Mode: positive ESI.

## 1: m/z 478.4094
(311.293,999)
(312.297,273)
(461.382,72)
Composition C26H56NO6+; not identified further. Some main peaks are unassigned, so the spectrum may be mixed. Elutes at 8.2 min.

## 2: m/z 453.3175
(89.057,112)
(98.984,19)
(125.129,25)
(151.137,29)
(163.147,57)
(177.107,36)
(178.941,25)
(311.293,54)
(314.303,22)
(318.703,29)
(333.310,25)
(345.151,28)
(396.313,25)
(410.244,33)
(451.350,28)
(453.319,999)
Tentative composition C26H45O6+. This scan alone may not settle the call. Elutes at 8.0 min.

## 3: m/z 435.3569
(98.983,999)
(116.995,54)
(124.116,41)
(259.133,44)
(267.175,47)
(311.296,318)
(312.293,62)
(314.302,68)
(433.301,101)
Tentatively Tris(2-ethylhexyl)phosphate, CCCCC(CC)COP(=O)(OCC(CC)CCCC)OCC(CC)CCCC (C24H51O4P, [M+H]+). This scan alone may not settle the call. Estimated probability 0.52. Elutes at 8.2 min.
Peak assignments: 98.983 H4O4P+
Possible structures for C24H51O4P [M+H]+ (probability): Tris(2-ethylhexyl)phosphate, CCCCC(CC)COP(=O)(OCC(CC)CCCC)OCC(CC)CCCC (0.52) | dodecyl dihexyl phosphate, CCCCCCCCCCCCOP(=O)(OCCCCCC)OCCCCCC (0.06) | trioctyl phosphate, CCCCCCCCOP(=O)(OCCCCCCCC)OCCCCCCCC (0.04) | none of these (0.38)

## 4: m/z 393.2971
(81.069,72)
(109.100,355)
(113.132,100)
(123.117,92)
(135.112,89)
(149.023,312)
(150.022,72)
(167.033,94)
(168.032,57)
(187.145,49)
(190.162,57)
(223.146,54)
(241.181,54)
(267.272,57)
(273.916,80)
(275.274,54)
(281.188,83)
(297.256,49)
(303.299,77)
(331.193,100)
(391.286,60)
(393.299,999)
Tentative composition C24H41O4+. This scan alone may not settle the call. Elutes at 8.4 min.

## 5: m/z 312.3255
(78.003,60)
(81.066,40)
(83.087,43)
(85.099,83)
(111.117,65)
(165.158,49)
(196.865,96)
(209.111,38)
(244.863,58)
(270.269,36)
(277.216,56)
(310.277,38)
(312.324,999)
Composition C20H42NO+; not identified further. This scan alone may not settle the call. Elutes at 8.2 min.

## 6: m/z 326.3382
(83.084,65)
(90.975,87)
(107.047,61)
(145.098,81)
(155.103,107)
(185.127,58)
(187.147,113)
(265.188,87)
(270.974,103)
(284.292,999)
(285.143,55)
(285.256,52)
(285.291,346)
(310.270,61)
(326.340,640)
Precursor loses C3H6 to 284.292. Small ions: 83.084 C6H11+. Elutes at 8.4 min.

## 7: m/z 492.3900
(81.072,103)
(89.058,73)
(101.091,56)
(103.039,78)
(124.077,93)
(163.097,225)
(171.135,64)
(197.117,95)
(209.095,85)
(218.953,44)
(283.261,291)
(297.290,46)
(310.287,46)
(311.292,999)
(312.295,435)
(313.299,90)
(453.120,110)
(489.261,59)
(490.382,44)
Tentative composition C26H54NO7+. This scan alone may not settle the call. Estimated probability 0.78. Elutes at 8.0 min.
Peak assignments: 103.039 C4H7O3+ | 163.097 C7H15O4+ | 197.117 C11H17O3+ | 311.292 C20H39O2+ loss of C6H15NO5

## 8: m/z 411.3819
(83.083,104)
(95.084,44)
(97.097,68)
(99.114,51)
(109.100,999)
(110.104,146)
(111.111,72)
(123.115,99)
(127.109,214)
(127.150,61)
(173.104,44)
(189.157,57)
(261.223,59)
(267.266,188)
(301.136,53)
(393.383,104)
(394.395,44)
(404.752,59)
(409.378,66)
Composition C26H51O3+; not identified further. This scan alone may not settle the call. Elutes at 8.3 min.

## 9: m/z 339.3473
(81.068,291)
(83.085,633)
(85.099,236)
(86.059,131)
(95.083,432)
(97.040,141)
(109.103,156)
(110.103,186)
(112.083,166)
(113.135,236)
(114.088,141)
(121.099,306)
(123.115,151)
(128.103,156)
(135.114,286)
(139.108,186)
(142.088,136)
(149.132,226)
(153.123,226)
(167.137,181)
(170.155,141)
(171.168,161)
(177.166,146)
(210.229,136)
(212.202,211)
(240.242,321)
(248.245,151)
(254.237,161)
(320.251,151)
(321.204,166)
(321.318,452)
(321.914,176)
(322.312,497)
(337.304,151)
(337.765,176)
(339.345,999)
Small ions: 97.040 C4H5N2O+, 86.059 C4H8NO+, 83.085 C6H11+. Elutes at 8.4 min.

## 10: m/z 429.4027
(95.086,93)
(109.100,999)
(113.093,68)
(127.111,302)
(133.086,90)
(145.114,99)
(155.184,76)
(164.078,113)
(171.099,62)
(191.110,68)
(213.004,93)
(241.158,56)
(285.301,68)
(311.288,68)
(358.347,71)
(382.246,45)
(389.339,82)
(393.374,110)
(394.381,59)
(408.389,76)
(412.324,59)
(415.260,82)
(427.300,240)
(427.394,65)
Small ions: 95.086 C7H11+. Elutes at 8.4 min.

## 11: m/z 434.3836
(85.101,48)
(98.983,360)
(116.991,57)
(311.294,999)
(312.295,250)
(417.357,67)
Composition C24H52NO5+; not identified further. Some main peaks are unassigned, so the spectrum may be mixed. Elutes at 8.2 min.

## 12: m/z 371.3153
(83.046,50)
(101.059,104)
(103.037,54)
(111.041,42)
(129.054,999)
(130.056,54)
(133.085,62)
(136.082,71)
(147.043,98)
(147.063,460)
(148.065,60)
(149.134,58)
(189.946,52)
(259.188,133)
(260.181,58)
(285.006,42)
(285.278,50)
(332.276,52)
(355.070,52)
Composition C22H43O4+; not identified further. This scan alone may not settle the call. Estimated probability 0.97. Elutes at 8.3 min.
Peak assignments: 101.059 C5H9O2+ | 129.054 C6H9O3+ | 259.188 C14H27O4+ loss of C8H16 | 285.278 C18H37O2+ loss of C4H6O2

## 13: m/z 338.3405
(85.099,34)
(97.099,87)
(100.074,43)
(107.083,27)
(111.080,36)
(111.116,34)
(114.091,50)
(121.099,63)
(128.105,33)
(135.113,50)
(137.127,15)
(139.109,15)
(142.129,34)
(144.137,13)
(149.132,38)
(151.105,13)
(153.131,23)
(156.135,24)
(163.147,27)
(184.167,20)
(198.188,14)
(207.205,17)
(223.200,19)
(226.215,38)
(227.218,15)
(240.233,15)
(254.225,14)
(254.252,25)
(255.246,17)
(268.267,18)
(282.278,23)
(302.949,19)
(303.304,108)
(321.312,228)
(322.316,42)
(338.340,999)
Composition C22H44NO+; not identified further. Elutes at 8.3 min.

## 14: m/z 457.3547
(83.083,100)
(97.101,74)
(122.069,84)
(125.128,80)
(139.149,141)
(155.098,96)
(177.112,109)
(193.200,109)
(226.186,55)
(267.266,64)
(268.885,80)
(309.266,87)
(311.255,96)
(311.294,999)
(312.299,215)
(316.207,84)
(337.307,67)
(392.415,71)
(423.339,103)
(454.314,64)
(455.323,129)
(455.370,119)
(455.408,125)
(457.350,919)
Tentative composition C26H49O6+. This scan alone may not settle the call. Estimated probability 0.83. Elutes at 8.1 min.
Peak assignments: 97.101 C7H13+ | 267.266 C18H35O+ loss of C8H14O5 | 311.294 C20H39O2+ loss of C6H10O4 | 337.307 C22H41O2+ loss of C4H8O4 | 457.350 C26H49O6+ (precursor)

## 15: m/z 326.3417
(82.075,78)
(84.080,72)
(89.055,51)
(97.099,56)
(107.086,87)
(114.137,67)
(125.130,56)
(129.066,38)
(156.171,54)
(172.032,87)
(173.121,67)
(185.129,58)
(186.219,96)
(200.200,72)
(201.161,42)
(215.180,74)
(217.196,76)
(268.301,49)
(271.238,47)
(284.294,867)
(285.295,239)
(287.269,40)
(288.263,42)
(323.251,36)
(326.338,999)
Formula candidates: C21H44NO+ (29% of fragment height). Precursor loses C3H6 to 284.294. Small ions: 107.086 C8H11+, 84.080 C5H10N+. Elutes at 8.4 min.

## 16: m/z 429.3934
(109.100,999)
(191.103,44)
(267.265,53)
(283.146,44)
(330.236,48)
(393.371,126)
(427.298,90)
Tentative composition C26H53O4+. This scan alone may not settle the call. Estimated probability 0.81. Elutes at 8.4 min.
Peak assignments: 109.100 C8H13+ | 393.371 C26H49O2+ loss of 2 H2O

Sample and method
Organism: Homo sapiens
Instrument: maXis
Study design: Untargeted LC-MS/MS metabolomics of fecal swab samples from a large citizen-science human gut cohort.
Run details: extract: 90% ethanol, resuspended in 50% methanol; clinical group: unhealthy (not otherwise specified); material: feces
Study: AmericanGut3K dataset
Tags: Fecal
